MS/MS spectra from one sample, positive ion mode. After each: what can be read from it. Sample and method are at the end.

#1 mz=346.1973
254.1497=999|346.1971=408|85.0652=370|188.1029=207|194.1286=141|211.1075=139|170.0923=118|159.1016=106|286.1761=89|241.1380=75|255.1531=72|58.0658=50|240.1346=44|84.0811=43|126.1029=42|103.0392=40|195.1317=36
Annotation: Low-mass fragments fit 170.0923 C7H12N3O2+, 159.1016 C8H15O3+, 85.0652 C5H9O+, 58.0658 C3H8N+. Retention 1.0 min.

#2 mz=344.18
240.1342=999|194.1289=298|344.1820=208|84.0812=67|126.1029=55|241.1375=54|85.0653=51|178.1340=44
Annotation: Low-mass fragments fit 126.1029 C6H12N3+, 85.0653 C5H9O+, 84.0812 C5H10N+. Retention 1.0 min.

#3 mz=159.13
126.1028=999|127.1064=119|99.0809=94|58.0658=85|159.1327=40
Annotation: No annotation. Retention 1.0 min.

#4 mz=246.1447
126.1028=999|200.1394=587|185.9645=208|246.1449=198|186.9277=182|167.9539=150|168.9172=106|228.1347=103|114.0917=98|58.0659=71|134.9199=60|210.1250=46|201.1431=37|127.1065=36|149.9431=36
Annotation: Low-mass fragments fit 126.1028 C6H12N3+, 114.0917 C6H12NO+. Retention 1.0 min.

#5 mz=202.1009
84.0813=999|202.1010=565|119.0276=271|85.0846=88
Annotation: Low-mass fragments fit 84.0813 C5H10N+. Retention 1.1 min.

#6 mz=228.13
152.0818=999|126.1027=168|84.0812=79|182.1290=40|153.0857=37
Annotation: No annotation. Retention 1.1 min.

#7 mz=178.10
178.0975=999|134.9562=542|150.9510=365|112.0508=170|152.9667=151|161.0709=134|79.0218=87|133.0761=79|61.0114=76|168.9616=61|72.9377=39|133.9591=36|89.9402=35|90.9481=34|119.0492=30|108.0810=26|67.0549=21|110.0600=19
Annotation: Unassigned. Retention 1.1 min.

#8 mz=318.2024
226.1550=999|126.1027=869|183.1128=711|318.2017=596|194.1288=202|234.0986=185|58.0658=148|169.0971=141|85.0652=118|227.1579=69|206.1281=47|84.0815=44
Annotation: Low-mass fragments fit 169.0971 C8H13N2O2+, 126.1027 C6H12N3+, 85.0652 C5H9O+. Retention 1.1 min.

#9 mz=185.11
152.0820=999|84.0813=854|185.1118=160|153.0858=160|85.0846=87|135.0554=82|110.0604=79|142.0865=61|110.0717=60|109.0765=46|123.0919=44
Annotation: Low-mass fragments fit 84.0813 C5H10N+. Retention 1.1 min.

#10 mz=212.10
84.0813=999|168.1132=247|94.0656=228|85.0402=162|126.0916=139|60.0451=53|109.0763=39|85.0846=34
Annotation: Low-mass fragments fit 85.0402 C3H5N2O+, 84.0813 C5H10N+. Retention 1.1 min.

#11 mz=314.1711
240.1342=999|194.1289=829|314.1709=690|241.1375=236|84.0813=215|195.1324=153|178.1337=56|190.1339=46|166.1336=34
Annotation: Low-mass fragments fit 84.0813 C5H10N+. Retention 1.1 min.

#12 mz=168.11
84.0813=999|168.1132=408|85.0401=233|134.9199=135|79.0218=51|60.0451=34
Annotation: Low-mass fragments fit 84.0813 C5H10N+. Retention 1.1 min.

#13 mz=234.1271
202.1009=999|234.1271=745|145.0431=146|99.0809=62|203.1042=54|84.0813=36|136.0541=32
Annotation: Low-mass fragments fit 99.0809 C6H11O+. Retention 1.1 min.

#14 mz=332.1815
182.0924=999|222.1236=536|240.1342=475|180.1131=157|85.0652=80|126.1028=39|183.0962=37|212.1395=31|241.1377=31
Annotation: Low-mass fragments fit 85.0652 C5H9O+. Retention 1.2 min.

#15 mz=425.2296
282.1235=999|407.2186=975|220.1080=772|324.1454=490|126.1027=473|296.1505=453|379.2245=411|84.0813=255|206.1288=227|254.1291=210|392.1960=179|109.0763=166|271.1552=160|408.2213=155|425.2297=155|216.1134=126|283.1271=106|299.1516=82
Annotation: Low-mass fragments fit 126.1027 C6H12N3+, 109.0763 C6H9N2+, 84.0813 C5H10N+. Retention 1.2 min.

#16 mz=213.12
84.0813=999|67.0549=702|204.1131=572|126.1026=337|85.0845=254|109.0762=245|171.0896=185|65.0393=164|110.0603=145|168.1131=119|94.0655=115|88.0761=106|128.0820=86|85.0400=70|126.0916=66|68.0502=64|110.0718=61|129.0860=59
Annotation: Low-mass fragments fit 168.1131 C8H14N3O+, 88.0761 C4H10NO+, 84.0813 C5H10N+. Retention 1.2 min.

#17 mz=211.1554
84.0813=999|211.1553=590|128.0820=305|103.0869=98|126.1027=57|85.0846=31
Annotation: Low-mass fragments fit 128.0820 C5H10N3O+, 126.1027 C6H12N3+, 103.0869 C4H11N2O+, 84.0813 C5H10N+. Retention 1.2 min.

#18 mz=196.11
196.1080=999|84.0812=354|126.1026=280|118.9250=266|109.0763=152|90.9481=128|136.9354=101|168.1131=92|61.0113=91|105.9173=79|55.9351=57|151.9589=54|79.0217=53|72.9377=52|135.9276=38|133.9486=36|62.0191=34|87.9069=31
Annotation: Low-mass fragments fit 168.1131 C8H14N3O+, 126.1026 C6H12N3+, 109.0763 C6H9N2+, 84.0812 C5H10N+. Retention 1.2 min.

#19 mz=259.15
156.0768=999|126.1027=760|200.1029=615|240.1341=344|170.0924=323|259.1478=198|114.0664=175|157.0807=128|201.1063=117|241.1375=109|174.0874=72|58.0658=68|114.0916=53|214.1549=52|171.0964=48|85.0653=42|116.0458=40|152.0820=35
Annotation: Low-mass fragments fit 174.0874 C6H12N3O3+, 170.0924 C7H12N3O2+, 156.0768 C6H10N3O2+, 126.1027 C6H12N3+, 114.0664 C4H8N3O+, 58.0658 C3H8N+. Retention 1.2 min.

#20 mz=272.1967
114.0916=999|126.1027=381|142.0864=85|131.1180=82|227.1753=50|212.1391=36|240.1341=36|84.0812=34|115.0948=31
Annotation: Low-mass fragments fit 142.0864 C7H12NO2+, 131.1180 C6H15N2O+, 126.1027 C6H12N3+, 114.0916 C6H12NO+. Retention 1.2 min.

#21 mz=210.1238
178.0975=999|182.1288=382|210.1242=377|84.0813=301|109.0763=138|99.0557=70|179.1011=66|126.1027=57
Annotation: Low-mass fragments fit 126.1027 C6H12N3+, 109.0763 C6H9N2+, 99.0557 C4H7N2O+, 84.0813 C5H10N+. Retention 1.2 min.

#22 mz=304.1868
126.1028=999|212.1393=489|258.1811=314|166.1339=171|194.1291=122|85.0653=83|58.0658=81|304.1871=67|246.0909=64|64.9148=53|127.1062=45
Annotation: Low-mass fragments fit 166.1339 C9H16N3+, 126.1028 C6H12N3+, 85.0653 C5H9O+, 58.0658 C3H8N+. Retention 1.3 min.

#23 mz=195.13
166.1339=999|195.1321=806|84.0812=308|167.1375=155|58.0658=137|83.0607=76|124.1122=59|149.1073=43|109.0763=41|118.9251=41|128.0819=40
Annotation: Low-mass fragments fit 58.0658 C3H8N+. Retention 1.3 min.

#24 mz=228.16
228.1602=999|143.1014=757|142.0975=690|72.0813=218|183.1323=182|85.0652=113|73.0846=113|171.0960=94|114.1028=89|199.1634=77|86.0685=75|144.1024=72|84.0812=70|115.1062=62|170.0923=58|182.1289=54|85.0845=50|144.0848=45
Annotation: Low-mass fragments fit 85.0652 C5H9O+, 84.0812 C5H10N+, 72.0813 C4H10N+. Retention 1.3 min.

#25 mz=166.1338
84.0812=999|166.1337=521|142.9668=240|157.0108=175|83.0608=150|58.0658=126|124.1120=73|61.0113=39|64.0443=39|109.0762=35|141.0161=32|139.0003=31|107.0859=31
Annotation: Low-mass fragments fit 124.1120 C8H14N+, 84.0812 C5H10N+, 83.0608 C4H7N2+, 58.0658 C3H8N+. Retention 1.3 min.

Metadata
Organism or sample type: Euphorbiaceae
Instrument: Q-Exactive Plus
Preparation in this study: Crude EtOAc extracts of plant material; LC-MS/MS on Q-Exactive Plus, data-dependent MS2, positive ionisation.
Material: plant crude extract
Extract: ethyl acetate
Setting: New Caledonia
Method: Q-Exactive Plus, ddMS2, positive mode
Project: New Caledonian Euphorbiaceae part2
